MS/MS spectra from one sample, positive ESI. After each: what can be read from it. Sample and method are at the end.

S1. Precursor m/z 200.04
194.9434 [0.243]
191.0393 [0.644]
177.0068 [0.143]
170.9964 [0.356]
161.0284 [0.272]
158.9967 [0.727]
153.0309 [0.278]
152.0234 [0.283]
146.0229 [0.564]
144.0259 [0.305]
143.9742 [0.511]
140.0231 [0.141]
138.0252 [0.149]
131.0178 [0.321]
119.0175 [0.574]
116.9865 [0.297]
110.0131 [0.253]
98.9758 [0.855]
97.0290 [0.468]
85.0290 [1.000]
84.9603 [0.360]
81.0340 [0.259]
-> Small ions: 97.0290 C5H5O2+, 85.0290 C4H5O2+, 81.0340 C5H5O+. It comes off at 0.9 min.

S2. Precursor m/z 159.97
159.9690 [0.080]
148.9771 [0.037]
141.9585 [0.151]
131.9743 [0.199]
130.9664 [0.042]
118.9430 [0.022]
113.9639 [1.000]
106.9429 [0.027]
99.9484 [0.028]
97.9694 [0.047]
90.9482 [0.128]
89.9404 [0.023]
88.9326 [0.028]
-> Reads as inorganic or metal-containing ion. It comes off at 0.9 min.

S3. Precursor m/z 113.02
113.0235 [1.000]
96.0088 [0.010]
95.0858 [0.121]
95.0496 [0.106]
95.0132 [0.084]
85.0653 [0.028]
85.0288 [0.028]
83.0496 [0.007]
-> Unknown. It comes off at 0.9 min.

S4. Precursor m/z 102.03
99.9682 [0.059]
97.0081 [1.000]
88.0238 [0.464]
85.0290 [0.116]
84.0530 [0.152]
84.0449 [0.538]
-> Small ions: 85.0290 C4H5O2+. It comes off at 0.9 min.

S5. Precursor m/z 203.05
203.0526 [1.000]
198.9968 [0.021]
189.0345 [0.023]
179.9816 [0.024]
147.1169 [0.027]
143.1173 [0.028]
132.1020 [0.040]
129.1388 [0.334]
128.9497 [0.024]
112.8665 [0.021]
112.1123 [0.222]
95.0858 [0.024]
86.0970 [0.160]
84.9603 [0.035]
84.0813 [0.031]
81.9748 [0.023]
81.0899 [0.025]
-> Small ions: 84.0813 C5H10N+. It comes off at 1.0 min.

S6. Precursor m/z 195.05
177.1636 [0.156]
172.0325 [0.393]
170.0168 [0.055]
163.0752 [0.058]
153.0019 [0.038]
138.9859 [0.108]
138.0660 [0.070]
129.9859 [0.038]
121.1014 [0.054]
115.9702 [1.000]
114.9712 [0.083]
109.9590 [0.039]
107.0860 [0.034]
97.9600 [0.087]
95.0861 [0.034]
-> Unassigned. It comes off at 1.0 min.

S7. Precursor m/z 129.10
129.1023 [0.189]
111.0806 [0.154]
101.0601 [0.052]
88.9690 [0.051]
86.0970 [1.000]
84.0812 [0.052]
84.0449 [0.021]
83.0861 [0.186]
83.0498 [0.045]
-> Unknown. It comes off at 0.9 min.

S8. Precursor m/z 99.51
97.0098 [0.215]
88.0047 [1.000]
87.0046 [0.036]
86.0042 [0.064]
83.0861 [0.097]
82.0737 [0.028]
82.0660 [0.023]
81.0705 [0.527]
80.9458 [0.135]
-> Not annotated. It comes off at 1.0 min.

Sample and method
Organism or sample type: Streptomyces albus
Mass spectrometer: Q Exactive
Preparation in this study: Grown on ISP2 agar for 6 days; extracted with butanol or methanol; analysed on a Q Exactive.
Time: 6 days
Medium: ISP2 agar
Extract: methanol
Strain: ATCC 21838
Dataset: Streptomyces albus ATCC 21838
Accession: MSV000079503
